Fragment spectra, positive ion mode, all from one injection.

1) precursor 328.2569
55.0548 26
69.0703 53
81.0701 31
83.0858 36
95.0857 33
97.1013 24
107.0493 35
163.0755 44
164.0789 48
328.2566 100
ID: By mass alone: 107.0493 C7H7O+, 97.1013 C7H13+, 95.0857 C7H11+, 83.0858 C6H11+, 81.0701 C6H9+, 69.0703 C5H9+. Elutes at 323 s.

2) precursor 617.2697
67.0546 9 C5H7+
81.0701 13 C6H9+
93.0704 6 C7H9+
95.0857 11 C7H11+
109.1012 5 C8H13+
121.1012 4
203.0530 7 C6H12NaO6+
265.0090 6 C6H11NaO8P+
283.0191 100 C6H13NaO9P+
335.2580 27 C21H35O3+
ID: Tentatively the lipid LPI 18:3 (C27H47O12P, [M+Na]+). Confidence 0.64. Elutes at 324 s.

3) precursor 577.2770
81.0701 34 C6H9+
93.0700 27 C7H9+
95.0856 34 C7H11+
98.9843 38 H4O4P+
121.1014 28
135.1169 27 C10H15+
149.1329 28 C11H17+
155.0105 100 C3H8O5P+
261.2218 62 C18H29O+
335.2587 65 C21H35O3+
ID: Ion formula probably C27H46O11P+. Confidence 0.78. Elutes at 324 s.

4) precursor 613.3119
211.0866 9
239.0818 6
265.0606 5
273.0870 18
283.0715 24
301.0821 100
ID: Ranked ion formulas (unconfirmed): C33H45N2O9+ (100% of fragment height). Elutes at 330 s.

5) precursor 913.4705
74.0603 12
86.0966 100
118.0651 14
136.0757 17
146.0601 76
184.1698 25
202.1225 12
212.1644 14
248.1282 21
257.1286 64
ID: By mass alone: 136.0757 C8H10NO+, 118.0651 C8H8N+, 86.0966 C5H12N+, 74.0603 C3H8NO+. Often a marker: 136.0757 (tyrosine immonium), 86.0966 (leucine or isoleucine immonium); isomers are possible. Elutes at 338 s.

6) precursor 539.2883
57.0704 100 C4H9+
71.0859 85 C5H11+
73.0287 75 C3H5O2+
81.0701 64 C6H9+
95.0856 90 C7H11+
109.0285 95 C6H5O2+
111.0441 83 C6H7O2+
127.0390 69 C6H7O3+
191.0009 64 C6H7O5S+
239.2370 90 C16H31O+
ID: Ion formula probably C25H47O10S+. This ion alone may not settle the call. Confidence 0.72. Elutes at 354 s.

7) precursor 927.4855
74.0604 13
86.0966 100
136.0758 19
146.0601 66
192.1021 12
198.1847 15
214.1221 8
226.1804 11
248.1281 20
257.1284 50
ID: By mass alone: 136.0758 C8H10NO+, 86.0966 C5H12N+, 74.0604 C3H8NO+. Often a marker: 136.0758 (tyrosine immonium), 86.0966 (leucine or isoleucine immonium); isomers are possible. Elutes at 355 s.

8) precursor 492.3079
58.0657 28 C3H8N+
67.0546 15 C5H7+
69.0702 13 C5H9+
81.0702 23 C6H9+
83.0857 11 C6H11+
93.0699 7 C7H9+
95.0855 15 C7H11+
109.1012 12 C8H13+
133.1016 8
337.2736 100 C21H37O3+
ID: C24H47NO7P+; most likely C24H46NO7P as [M+H]+. No structure assigned. Class: Glycerophospholipids. Confidence 0.81. Elutes at 361 s.
Possible structures for C24H46NO7P [M+H]+ (probability): CCCCCC=CCC=CCCCCCCCC(=O)OC(CO)COP(=O)(O)OCCNC (in silico) (9%); CCCCCC=CCC=CCCCCCCCC(=O)OCC(O)COP(=O)(O)OCCNC (in silico) (6%); something else (85%)

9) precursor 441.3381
69.0702 51 C5H9+
81.0701 41 C6H9+
83.0857 26 C6H11+
95.0856 40 C7H11+
107.0856 35 C8H11+
109.1013 35 C8H13+
123.1170 27 C9H15+
133.1013 26
161.1326 24 C12H17+
423.3096 100
ID: Ion formula C29H45O3+; adduct and structure open. Confidence 0.99. Elutes at 366 s.

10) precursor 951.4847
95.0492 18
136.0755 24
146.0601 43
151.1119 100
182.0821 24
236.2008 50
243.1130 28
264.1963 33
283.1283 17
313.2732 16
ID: By mass alone: 151.1119 C10H15O+, 136.0755 C8H10NO+, 95.0492 C6H7O+. Often a marker: 136.0755 (tyrosine immonium); isomers are possible. Elutes at 367 s.

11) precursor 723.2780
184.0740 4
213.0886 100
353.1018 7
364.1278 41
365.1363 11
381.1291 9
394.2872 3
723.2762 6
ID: Unknown. Elutes at 372 s.

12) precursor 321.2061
81.0701 52 C6H9+
83.0493 67 C5H7O+
93.0700 35 C7H9+
111.0442 100 C6H7O2+
119.0855 37 C9H11+
135.0805 44 C9H11O+
161.0963 37 C11H13O+
261.1851 59 C17H25O2+ (C2H4O2 lost)
271.1691 33 C18H23O2+ (CH6O2 lost)
289.1800 72 C18H25O3+ (CH4O lost)
ID: Tentatively the lipid FA 18:5;O2 methyl ester (C19H28O4, [M+H]+). Confidence 0.55. Elutes at 376 s.

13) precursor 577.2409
81.0700 4 C6H9+
121.0285 100 C7H5O2+
143.0105 31 C7H4NaO2+
157.1015 5 C12H13+
195.1171 5 C15H15+
297.1855 5 C20H25O2+
337.1778 5 C20H26NaO3+
457.1988 65 C27H30NaO5+
475.2112 6 C29H31O6+
517.2199 23 C29H34NaO7+ (C2H4O2 lost)
ID: C31H38NaO9+; most likely C31H38O9 as [M+Na]+. No structure assigned. Class: Prenol lipids. Confidence 0.99. Elutes at 376 s.
Possible structures for C31H38O9 [M+Na]+ (probability): Intrapetacin B, C=CC(=C)CCC1(C)C(C)CC(O)C23C(=CC(OC(=O)c4ccc(O)cc4)CC12)C(OC(C)=O)OC3OC(C)=O (18%); C=CC(=C)CCC1(C)C(C)CC(OC(=O)c2ccc(O)cc2)C23C(=CC(O)CC12)C(OC(C)=O)OC3OC(C)=O (in silico) (5%); something else (77%)

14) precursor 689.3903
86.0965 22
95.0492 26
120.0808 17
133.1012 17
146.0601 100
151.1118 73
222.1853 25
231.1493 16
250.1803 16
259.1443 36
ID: By mass alone: 151.1118 C10H15O+, 120.0808 C8H10N+, 95.0492 C6H7O+, 86.0965 C5H12N+. Often a marker: 120.0808 (phenylalanine immonium), 86.0965 (leucine or isoleucine immonium); isomers are possible. Elutes at 380 s.

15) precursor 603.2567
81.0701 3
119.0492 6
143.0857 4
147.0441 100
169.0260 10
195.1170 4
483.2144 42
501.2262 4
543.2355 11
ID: Losses from the precursor: C2H4O2 to 543.2355. Ranked ion formulas (unconfirmed): C28H44O12P+ (100% of fragment height); C33H40NaO9+ (100% of fragment height). Elutes at 384 s.

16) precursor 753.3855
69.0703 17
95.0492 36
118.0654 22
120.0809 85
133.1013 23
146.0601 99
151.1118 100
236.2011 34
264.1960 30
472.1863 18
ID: By mass alone: 151.1118 C10H15O+, 120.0809 C8H10N+, 118.0654 C8H8N+, 95.0492 C6H7O+, 69.0703 C5H9+. Often a marker: 120.0809 (phenylalanine immonium); isomers are possible. Elutes at 385 s.

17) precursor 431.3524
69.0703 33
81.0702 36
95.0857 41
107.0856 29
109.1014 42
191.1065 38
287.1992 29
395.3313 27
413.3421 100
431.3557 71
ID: Losses from the precursor: H2O to 413.3421, 2 H2O to 395.3313. By mass alone: 109.1014 C8H13+, 107.0856 C8H11+, 95.0857 C7H11+, 81.0702 C6H9+, 69.0703 C5H9+. Elutes at 400 s.

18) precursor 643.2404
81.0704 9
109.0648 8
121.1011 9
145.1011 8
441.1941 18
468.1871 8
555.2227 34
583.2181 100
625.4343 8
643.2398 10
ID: Losses from the precursor: C2H4O2 to 583.2181. By mass alone: 145.1011 C11H13+, 109.0648 C7H9O+. Elutes at 417 s.

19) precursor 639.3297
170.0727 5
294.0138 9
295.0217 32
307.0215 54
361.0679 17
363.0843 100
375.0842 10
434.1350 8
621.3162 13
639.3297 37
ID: Ion formula probably C28H55NaO12P+. What was isolated is the M+2 isotope of that ion. Elutes at 418 s.

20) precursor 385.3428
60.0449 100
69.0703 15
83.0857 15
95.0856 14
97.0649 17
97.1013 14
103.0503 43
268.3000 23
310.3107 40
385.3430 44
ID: Losses from the precursor: C2H5NO2 to 310.3107. Ranked ion formulas (unconfirmed): C22H45N2O3+ (100% of fragment height). If right, neutral C22H44N2O3, [M+H]+. If C22H45N2O3+: fragment formulas: 310.3107 C20H40NO+, 268.3000 C18H38N+, 103.0503 C3H7N2O2+, 97.1013 C7H13+, 97.0649 C6H9O+, 95.0856 C7H11+, 83.0857 C6H11+, 69.0703 C5H9+, 60.0449 C2H6NO+. Elutes at 423 s.

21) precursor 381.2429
57.0704 100 C4H9+
85.0650 12 C5H9O+
95.0856 7 C7H11+
119.0856 9 C9H11+
185.0963 21 C13H13O+
213.0911 65 C14H13O2+
279.1746 45 C20H23O+
297.1488 21 C19H21O3+ (C6H12 lost)
297.1851 61 C20H25O2+ (C5H8O lost)
381.2423 26 C25H33O3+ precursor
ID: Ion formula probably C25H33O3+. Confidence 0.83. Elutes at 423 s.

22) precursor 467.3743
57.0704 31 C4H9+
67.0546 58 C5H7+
71.0859 26 C5H11+
81.0701 22 C6H9+
83.0857 19 C6H11+
85.1013 16 C6H13+
95.0856 27 C7H11+
109.1013 100 C8H13+
173.1175 21 C9H17O3+
467.3714 51 C28H51O5+ precursor
ID: Ion formula probably C28H51O5+. Confidence 0.81. Elutes at 433 s.

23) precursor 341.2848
57.0704 25 C4H9+
60.0448 26
71.0859 20 C5H11+
81.0701 24 C6H9+
83.0857 17 C6H11+
95.0855 30 C7H11+
109.1013 20 C8H13+
281.2671 34
299.2778 78
341.2852 100 C24H37O+ precursor
ID: Ion formula probably C24H37O+. This scan alone may not settle the call. Confidence 0.85. Elutes at 439 s.

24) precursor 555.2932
71.0858 17 C5H11+
81.0701 14 C6H9+
95.0857 11 C7H11+
99.0805 11 C6H11O+
109.1017 9 C8H13+
157.1013 11 C12H13+
279.1743 10 C20H23O+
435.2506 100 C26H36NaO4+
453.2608 12 C26H38NaO5+
495.2711 53 C28H40NaO6+ (C2H4O2 lost)
ID: C30H44NaO8+; most likely C30H44O8 as [M+Na]+. No structure assigned. Confidence 0.76. Elutes at 448 s.

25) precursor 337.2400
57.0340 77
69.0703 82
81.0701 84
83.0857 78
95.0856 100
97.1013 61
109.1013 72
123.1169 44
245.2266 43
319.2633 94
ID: By mass alone: 123.1169 C9H15+, 109.1013 C8H13+, 97.1013 C7H13+, 95.0856 C7H11+, 83.0857 C6H11+, 81.0701 C6H9+, 69.0703 C5H9+. Elutes at 465 s.

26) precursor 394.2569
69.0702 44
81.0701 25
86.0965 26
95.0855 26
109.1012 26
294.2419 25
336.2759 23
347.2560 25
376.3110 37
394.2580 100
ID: By mass alone: 109.1012 C8H13+, 95.0855 C7H11+, 86.0965 C5H12N+, 81.0701 C6H9+, 69.0702 C5H9+. Often a marker: 86.0965 (leucine or isoleucine immonium); isomers are possible. Elutes at 474 s.

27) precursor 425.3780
69.0703 60 C5H9+
81.0703 48 C6H9+
83.0858 33 C6H11+
95.0856 49 C7H11+
107.0857 31 C8H11+
109.1014 47 C8H13+
121.1017 30
123.1170 26 C9H15+
149.1325 31 C11H17+
165.0912 100
ID: Ion formula C30H49O+; adduct and structure open. Confidence 1.00. Elutes at 480 s.

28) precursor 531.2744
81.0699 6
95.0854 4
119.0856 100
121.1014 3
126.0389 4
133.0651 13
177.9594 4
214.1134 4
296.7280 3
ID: By mass alone: 119.0856 C9H11+, 81.0699 C6H9+. Ranked ion formulas (unconfirmed): C25H43N2O8S+ (79% of fragment height). Elutes at 483 s.

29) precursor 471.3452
69.0699 4 C5H9+
81.0701 9 C6H9+
93.0698 4 C7H9+
95.0856 10 C7H11+
107.0854 7 C8H11+
109.1013 11 C8H13+
119.0851 5 C9H11+
121.1011 5
135.1168 5 C10H15+
471.3462 100 C28H48NaO4+ precursor
ID: Ion formula probably C28H48NaO4+. This ion alone may not settle the call. Confidence 0.69. Elutes at 491 s.

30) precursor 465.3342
81.0700 95 C6H9+
83.0855 60 C6H11+
95.0856 87 C7H11+
109.1010 63 C8H13+
119.0855 54 C9H11+
135.1166 93 C10H15+
145.1010 52 C11H13+
269.9658 51
285.0409 100
390.9358 53
ID: Ion formula probably C29H46NaO3+. This ion alone may not settle the call. Confidence 0.89. Elutes at 492 s.

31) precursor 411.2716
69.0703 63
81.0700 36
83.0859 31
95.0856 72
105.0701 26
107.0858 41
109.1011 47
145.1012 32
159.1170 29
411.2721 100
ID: By mass alone: 159.1170 C12H15+, 145.1012 C11H13+, 109.1011 C8H13+, 107.0858 C8H11+, 105.0701 C8H9+, 95.0856 C7H11+, 83.0859 C6H11+, 81.0700 C6H9+, 69.0703 C5H9+. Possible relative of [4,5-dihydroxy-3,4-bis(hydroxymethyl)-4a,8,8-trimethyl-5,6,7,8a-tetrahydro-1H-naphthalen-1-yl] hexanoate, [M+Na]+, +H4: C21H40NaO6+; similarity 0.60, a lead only. Elutes at 500 s.

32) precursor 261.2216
81.0701 25 C6H9+
93.0699 20 C7H9+
107.0856 16 C8H11+
121.1013 24
135.1165 18 C10H15+
145.1016 16 C11H13+
147.1168 17 C11H15+
173.1327 16 C13H17+ (C5H12O lost)
243.2107 73 C18H27+ (H2O lost)
261.2214 100 C18H29O+ precursor
ID: Tentatively the lipid FA 18:3 (C18H30O2, [M+H-H2O]+). Confidence 0.54. Elutes at 513 s.

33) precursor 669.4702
69.0703 50 C5H9+
81.0702 38 C6H9+
93.0698 43 C7H9+
95.0856 40 C7H11+
107.0858 35 C8H11+
121.1012 39
231.0654 100 C13H11O4+
249.0760 51 C13H13O5+
341.1017 78
465.2288 45
ID: Ion formula probably C39H66NaO7+. This spectrum alone may not be enough to confirm it. Confidence 0.51. Elutes at 532 s.

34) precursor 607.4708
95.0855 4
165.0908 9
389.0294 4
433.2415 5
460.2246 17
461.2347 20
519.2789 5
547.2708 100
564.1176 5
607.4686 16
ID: Ion formula C38H64NaO4+; adduct and structure open. This ion alone may not settle the call. Some main peaks are unassigned, so the spectrum may be mixed. Elutes at 539 s.

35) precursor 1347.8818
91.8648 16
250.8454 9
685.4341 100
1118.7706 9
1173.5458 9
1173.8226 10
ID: Ion formula probably C84H126NaO8P2+. This ion alone may not settle the call. Some main peaks are unassigned, so the spectrum may be mixed. Elutes at 639 s.

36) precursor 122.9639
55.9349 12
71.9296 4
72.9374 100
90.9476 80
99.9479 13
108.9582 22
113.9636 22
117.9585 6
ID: Reads as inorganic or metal-containing ion. Confidence 0.80. Elutes at 720 s.

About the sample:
Source given for the study: environmental samples
MS platform: Q Exactive
Run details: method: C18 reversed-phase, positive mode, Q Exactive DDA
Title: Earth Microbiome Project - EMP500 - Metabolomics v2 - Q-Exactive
